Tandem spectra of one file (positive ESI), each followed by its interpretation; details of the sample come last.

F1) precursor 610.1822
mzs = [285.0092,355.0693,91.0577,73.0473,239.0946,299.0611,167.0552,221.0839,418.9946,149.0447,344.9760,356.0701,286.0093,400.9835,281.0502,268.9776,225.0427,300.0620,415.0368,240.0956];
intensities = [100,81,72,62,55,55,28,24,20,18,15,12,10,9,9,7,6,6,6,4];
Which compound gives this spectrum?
Likely siloxane background ion. Confidence 0.95. Retention time: 19 s.

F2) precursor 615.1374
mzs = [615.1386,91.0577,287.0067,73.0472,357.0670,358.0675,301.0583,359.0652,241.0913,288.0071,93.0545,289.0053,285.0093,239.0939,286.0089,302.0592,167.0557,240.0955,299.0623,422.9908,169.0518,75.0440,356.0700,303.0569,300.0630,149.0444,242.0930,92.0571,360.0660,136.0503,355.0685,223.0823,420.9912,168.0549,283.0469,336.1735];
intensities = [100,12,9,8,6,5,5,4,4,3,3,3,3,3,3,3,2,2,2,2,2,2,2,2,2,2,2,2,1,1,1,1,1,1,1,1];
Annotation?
Fragments with one fitting formula: 169.0518 C9H5N4+, 93.0545 C3H9O3+, 75.0440 C3H7O2+. Retention time: 39 s.

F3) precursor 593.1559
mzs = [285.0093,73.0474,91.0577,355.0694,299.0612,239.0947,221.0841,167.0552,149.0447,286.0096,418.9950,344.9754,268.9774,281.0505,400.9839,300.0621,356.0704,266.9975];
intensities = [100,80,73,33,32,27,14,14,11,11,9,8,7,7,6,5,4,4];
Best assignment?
Likely siloxane background ion. Confidence 0.95. Retention time: 43 s.

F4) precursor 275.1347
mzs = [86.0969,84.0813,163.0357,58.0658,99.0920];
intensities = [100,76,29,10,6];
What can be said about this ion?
Fragments with one fitting formula: 99.0920 C5H11N2+, 86.0969 C5H12N+, 84.0813 C5H10N+. Often a marker: 86.0969 (leucine or isoleucine immonium), 84.0813 (lysine or pipecolate immonium); isomers are possible. Retention time: 248 s.

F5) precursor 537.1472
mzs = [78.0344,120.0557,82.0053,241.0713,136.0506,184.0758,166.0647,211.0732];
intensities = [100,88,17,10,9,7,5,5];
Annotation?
Tentative composition C24H17N12O4+. Confidence 0.78. Retention time: 350 s.
Chance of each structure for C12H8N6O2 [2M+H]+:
O=[N+]([O-])c1ccccc1N=Nn1nnc2ccccc21 (in silico): 0.13
5-(benzotriazol-1-yloxy)-2H-benzotriazol-4-ol, Oc1c(On2nnc3ccccc32)ccc2n[nH]nc12: 0.12
something else: 0.75
Fragment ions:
78.0344 = C5H4N+
82.0053 = C4H2O2+•
120.0557 = C6H6N3+
136.0506 = C6H6N3O+
166.0647 = C12H8N+
184.0758 = C12H10NO+
211.0732 = C10H7N6+
241.0713 = C10H7N7O+•

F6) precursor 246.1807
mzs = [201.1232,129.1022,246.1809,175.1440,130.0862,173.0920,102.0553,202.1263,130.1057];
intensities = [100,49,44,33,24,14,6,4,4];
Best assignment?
Tentative composition C11H24N3O3+. Confidence 0.51. Retention time: 421 s.
Fragment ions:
102.0553 = C4H8NO2+ loss of C7H16N2O
129.1022 = C6H13N2O+ loss of C5H11NO2
130.0862 = C6H12NO2+ loss of C5H12N2O
173.0920 = C7H13N2O3+ loss of C4H11N
175.1440 = C8H19N2O2+ loss of C3H5NO
201.1232 = C9H17N2O3+ loss of C2H7N
246.1809 = precursor

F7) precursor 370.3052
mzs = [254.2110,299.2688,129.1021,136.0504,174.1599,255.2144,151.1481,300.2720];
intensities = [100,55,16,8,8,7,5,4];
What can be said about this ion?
Fragments with one fitting formula: 136.0504 C6H6N3O+, 129.1021 C6H13N2O+. Retention time: 652 s.

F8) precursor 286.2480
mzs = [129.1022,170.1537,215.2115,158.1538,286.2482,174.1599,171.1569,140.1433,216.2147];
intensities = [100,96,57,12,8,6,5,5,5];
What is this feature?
Composition C15H32N3O2+; not identified further. A better scan would help confirm this. Confidence 0.90. Retention time: 665 s.
Fragment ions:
129.1022 = C6H13N2O+ loss of C9H19NO
140.1433 = C9H18N+ loss of C6H14N2O2
158.1538 = C9H20NO+ loss of C6H12N2O
170.1537 = C10H20NO+ loss of C5H12N2O
174.1599 = C8H20N3O+ loss of C7H12O
215.2115 = C12H27N2O+ loss of C3H5NO
286.2482 = precursor

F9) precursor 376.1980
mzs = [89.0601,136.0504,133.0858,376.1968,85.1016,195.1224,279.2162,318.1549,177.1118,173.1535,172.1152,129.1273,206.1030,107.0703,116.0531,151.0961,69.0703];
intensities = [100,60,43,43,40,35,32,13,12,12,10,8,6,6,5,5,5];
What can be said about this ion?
Tentatively CCCCCCOCCOCCOCCOCCOS(=O)(=O)O or a related isomer (C14H30O8S, [M+NH4]+). Class: Organic sulfuric acids and derivatives. Confidence 0.52. Retention time: 667 s.
Chance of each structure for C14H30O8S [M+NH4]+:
CCCCCCOCCOCCOCCOCCOS(=O)(=O)O: 0.44
something else: 0.56
Fragment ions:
69.0703 = C5H9+
85.1016 = C6H13+
89.0601 = C4H9O2+
107.0703 = C4H11O3+
129.1273 = C8H17O+
133.0858 = C6H13O3+
151.0961 = C6H15O4+
172.1152 = C9H18NS+
173.1535 = C10H21O2+
177.1118 = C8H17O4+ loss of C6H17NO4S
195.1224 = C8H19O5+ loss of C6H15NO3S
206.1030 = C8H16NO5+ loss of C6H18O3S
376.1968 = precursor

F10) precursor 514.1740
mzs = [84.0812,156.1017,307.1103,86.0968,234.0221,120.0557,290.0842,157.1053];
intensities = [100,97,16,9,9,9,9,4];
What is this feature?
Fragments with one fitting formula: 120.0557 C6H6N3+, 86.0968 C5H12N+, 84.0812 C5H10N+. Often a marker: 84.0812 (lysine or pipecolate immonium); isomers are possible. Retention time: 688 s.

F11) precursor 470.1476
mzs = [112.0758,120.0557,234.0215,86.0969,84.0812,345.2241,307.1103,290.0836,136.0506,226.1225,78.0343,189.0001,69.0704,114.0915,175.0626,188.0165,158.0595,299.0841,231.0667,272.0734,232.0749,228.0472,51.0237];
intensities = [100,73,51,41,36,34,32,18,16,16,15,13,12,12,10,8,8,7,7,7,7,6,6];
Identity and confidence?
Tentative composition C22H24N5O5S+. Confidence 0.58. Retention time: 701 s.
Fragment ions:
51.0237 = C4H3+
69.0704 = C5H9+
78.0343 = C5H4N+
84.0812 = C5H10N+
86.0969 = C5H12N+
112.0758 = C6H10NO+
114.0915 = C6H12NO+
120.0557 = C6H6N3+
136.0506 = C6H6N3O+
175.0626 = C8H7N4O+
188.0165 = C10H6NOS+
234.0215 = C9H6N4O2S+•

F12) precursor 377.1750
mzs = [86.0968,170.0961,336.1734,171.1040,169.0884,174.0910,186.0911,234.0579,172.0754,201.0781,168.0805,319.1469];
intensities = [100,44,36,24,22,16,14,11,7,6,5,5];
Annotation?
Tentative composition C17H25N6O2S+. Another ion of the same compound would help confirm this. Confidence 0.62. Retention time: 711 s.
Fragment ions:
86.0968 = C5H12N+
169.0884 = C12H11N+•
170.0961 = C12H12N+
171.1040 = C12H13N+•
172.0754 = C11H10NO+
174.0910 = C11H12NO+
186.0911 = C12H12NO+ loss of C5H13N5OS
201.0781 = C10H9N4O+ loss of C7H16N2OS
234.0579 = C10H10N4OS+•
336.1734 = C15H24N6OS+•

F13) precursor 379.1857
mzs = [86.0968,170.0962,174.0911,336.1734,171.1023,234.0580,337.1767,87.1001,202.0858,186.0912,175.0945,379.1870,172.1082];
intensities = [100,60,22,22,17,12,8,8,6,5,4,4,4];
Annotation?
Tentative composition C19H28N3O3S+. What was isolated is the M+1 isotope of that ion. Confidence 0.70. Retention time: 757 s.

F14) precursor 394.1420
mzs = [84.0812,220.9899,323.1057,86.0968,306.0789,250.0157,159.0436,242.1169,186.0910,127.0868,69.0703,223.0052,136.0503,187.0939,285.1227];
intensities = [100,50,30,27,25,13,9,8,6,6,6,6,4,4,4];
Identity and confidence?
Tentative composition C18H24N3O5S+. Confidence 0.71. Retention time: 798 s.
Chance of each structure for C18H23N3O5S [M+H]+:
CCNC(=O)NCCCCCNS(=O)(=O)C1=CC(=O)c2ccccc2C1=O (in silico): 0.10
something else: 0.90
Fragment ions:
69.0703 = C5H9+
84.0812 = C5H10N+
86.0968 = C5H12N+
127.0868 = C6H11N2O+
136.0503 = C6H6N3O+
159.0436 = C10H7O2+
186.0910 = C12H12NO+

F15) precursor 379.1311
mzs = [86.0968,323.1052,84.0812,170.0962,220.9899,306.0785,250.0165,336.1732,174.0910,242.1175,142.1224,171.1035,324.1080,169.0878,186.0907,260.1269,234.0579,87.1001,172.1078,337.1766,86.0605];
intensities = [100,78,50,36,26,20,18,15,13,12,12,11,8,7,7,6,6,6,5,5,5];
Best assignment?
Ion C18H23N2O5S+, likely [M+H]+ of C18H22N2O5S; structure open. Confidence 0.81. Retention time: 803 s.
Fragment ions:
84.0812 = C5H10N+
86.0605 = C4H8NO+
86.0968 = C5H12N+
142.1224 = C8H16NO+
170.0962 = C12H12N+
174.0910 = C11H12NO+
242.1175 = C15H16NO2+ loss of C3H7NO3S

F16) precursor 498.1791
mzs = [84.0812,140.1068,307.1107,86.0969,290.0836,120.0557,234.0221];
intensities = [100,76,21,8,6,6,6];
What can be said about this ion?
Fragments with one fitting formula: 120.0557 C6H6N3+, 86.0969 C5H12N+, 84.0812 C5H10N+. Often a marker: 84.0812 (lysine or pipecolate immonium); isomers are possible. Retention time: 818 s.

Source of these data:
Source given for the study: environmental samples
Study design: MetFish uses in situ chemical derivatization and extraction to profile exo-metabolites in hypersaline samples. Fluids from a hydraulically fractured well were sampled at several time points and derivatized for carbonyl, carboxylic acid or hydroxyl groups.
Sample: method: carboxylic derivatization
Study: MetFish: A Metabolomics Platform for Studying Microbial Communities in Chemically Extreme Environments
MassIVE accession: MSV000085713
